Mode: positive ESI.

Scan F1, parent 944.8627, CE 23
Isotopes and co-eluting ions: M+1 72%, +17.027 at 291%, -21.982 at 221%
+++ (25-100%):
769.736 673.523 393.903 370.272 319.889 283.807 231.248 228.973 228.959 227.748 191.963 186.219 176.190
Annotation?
Ion formula probably C60H114NO6+. Some main peaks are unassigned, so the spectrum may be mixed. Observed at 12.4 min.

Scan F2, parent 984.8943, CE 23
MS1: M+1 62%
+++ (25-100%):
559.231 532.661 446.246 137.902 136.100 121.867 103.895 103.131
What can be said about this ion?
Ion formula probably C63H118NO6+. Some main peaks are unassigned, so the spectrum may be mixed. Observed at 12.4 min.

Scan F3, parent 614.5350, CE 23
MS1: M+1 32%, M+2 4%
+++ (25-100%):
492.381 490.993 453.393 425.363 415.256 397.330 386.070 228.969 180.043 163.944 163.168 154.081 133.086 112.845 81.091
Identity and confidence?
C36H72NO6+; most likely C36H68O6 as [M+NH4]+. No structure assigned. Some main peaks are unassigned, so the spectrum may be mixed. Observed at 12.4 min.

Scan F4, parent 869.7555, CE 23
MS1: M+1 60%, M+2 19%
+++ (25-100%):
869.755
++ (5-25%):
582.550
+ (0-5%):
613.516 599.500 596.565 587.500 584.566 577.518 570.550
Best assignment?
Ion formula probably C54H102NaO6+. Observed at 12.4 min.

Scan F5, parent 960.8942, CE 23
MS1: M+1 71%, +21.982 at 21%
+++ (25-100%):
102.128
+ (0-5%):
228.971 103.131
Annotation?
Ion formula probably C61H118NO6+. Observed at 12.4 min.

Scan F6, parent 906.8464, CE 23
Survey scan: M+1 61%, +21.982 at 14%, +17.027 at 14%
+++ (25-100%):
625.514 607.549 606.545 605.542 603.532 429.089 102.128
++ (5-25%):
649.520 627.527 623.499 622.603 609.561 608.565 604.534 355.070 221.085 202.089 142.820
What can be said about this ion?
Ion formula probably C57H112NO6+. A better scan would help confirm this. Observed at 12.4 min.

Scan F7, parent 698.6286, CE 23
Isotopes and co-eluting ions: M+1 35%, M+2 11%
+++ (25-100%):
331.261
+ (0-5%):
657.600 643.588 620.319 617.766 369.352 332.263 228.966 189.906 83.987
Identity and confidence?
Ion formula C42H84NO6+; adduct and structure open. A better scan would help confirm this. Observed at 12.4 min.

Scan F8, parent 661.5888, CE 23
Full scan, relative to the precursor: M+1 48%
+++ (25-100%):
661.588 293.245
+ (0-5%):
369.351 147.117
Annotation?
Tentatively CCCCCCCCCCCCCCCCC(=O)OC1CCC2(C)C(=CCC3C2CCC2(C)C(C(C)CCCC(C)C)CCC32)C1 or a related isomer (C44H78O2, [M+Na]+). Another ion of the same compound would help confirm this. Observed at 12.4 min.
Annotated peaks: 661.588 C44H78NaO2+ precursor; 369.351 C27H45+; 293.245 C17H34NaO2+

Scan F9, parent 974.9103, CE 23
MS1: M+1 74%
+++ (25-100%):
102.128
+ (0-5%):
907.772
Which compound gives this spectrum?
Ion formula probably C62H120NO6+. A better scan would help confirm this. Observed at 12.5 min.

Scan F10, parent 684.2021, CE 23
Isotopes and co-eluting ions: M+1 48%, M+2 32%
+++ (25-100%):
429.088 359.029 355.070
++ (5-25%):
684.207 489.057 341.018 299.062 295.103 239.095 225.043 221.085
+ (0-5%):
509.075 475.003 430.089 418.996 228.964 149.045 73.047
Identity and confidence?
Reads as siloxane background ion. Observed at 12.5 min.

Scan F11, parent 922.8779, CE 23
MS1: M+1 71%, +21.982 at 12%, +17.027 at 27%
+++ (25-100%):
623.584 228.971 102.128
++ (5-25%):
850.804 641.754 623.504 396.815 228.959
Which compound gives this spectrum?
Ion formula probably C58H116NO6+. Observed at 12.5 min.

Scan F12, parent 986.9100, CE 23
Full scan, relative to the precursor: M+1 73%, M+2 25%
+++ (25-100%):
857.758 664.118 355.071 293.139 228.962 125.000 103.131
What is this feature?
Ion formula probably C63H120NO6+. Some main peaks are unassigned, so the spectrum may be mixed. Observed at 12.5 min.

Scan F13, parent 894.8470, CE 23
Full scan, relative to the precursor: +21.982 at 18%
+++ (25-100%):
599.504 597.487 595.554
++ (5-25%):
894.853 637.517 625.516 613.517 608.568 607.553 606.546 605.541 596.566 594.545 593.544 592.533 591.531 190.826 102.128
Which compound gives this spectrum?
Ion formula probably C56H112NO6+. Some main peaks are unassigned, so the spectrum may be mixed. Observed at 12.5 min.

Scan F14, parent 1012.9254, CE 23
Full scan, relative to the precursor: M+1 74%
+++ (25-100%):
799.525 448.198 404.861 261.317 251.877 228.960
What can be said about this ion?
Ion formula probably C65H122NO6+. Some main peaks are unassigned, so the spectrum may be mixed. Observed at 12.6 min.

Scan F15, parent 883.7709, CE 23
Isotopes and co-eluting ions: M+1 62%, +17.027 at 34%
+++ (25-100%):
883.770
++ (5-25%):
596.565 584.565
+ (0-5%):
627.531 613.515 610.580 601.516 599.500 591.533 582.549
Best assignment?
Ion formula probably C55H104NaO6+. Observed at 12.6 min.

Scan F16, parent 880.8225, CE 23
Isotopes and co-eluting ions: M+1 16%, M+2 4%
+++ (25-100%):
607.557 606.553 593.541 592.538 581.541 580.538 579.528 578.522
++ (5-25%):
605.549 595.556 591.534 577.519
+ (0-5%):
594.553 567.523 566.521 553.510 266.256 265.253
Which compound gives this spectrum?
Ion formula C55H108NO6+; adduct and structure open. What was isolated is the M+2 isotope of that ion. Observed at 12.6 min.

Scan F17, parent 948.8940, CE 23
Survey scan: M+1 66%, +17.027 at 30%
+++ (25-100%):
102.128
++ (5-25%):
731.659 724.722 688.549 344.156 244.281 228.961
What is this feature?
Ion formula probably C60H118NO6+. Observed at 12.6 min.

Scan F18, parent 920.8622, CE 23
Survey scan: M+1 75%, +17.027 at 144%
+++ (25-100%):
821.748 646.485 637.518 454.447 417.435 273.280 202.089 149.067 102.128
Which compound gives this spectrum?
Ion formula probably C58H114NO6+. Observed at 12.6 min.

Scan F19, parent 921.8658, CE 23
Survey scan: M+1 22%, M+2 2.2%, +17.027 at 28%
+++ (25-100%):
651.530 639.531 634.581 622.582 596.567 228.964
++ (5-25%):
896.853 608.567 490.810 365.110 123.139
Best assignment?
Ion formula probably C58H114NO6+. What was isolated is the M+1 isotope of that ion. Observed at 12.6 min.

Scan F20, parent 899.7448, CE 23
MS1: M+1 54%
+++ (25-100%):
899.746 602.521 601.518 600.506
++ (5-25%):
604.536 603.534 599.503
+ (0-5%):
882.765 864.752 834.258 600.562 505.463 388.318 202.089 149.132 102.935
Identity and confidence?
Ion formula C55H104KO6+; adduct and structure open. Another ion of the same compound would help confirm this. Observed at 12.6 min.

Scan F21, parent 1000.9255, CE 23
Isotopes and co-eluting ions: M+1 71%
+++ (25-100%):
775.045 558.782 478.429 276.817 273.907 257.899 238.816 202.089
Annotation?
Ion formula probably C64H122NO6+. A better scan would help confirm this. Some main peaks are unassigned, so the spectrum may be mixed. Observed at 12.6 min.

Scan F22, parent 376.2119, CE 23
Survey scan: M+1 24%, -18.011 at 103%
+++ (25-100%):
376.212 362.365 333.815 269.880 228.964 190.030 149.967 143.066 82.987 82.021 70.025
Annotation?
Ion formula probably C21H30NO5+. A better scan would help confirm this. Some main peaks are unassigned, so the spectrum may be mixed. Observed at 12.6 min.

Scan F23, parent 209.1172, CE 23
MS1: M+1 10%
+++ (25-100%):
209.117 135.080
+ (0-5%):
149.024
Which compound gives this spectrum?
C12H17O3+; most likely C12H16O3 as [M+H]+. No structure assigned. Observed at 12.7 min.
Annotated peaks: 209.117 C12H17O3+ precursor; 135.080 C9H11O+ loss of C3H6O2

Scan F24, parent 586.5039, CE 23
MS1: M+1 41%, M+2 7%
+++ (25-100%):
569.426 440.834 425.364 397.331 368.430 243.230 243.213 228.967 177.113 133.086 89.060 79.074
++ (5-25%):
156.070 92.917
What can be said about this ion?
Ion formula probably C34H68NO6+. Observed at 12.7 min.
Annotated peaks: 425.364 C26H49O4+; 397.331 C24H45O4+

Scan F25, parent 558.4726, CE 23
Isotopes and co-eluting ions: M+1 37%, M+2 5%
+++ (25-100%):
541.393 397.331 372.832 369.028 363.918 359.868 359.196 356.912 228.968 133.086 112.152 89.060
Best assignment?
Ion formula C32H64NO6+; adduct and structure open. A better scan would help confirm this. Some main peaks are unassigned, so the spectrum may be mixed. Observed at 12.7 min.

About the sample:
Sample origin: Homo sapiens
MS platform: Thermo Orbitrap Exploris 240
Treatment: HCMV infection (TB40/E-GFP)
Time: 48 hours post infection
Material: cultured fibroblast cells
Strain: HFF-hTERT fibroblasts
Sample: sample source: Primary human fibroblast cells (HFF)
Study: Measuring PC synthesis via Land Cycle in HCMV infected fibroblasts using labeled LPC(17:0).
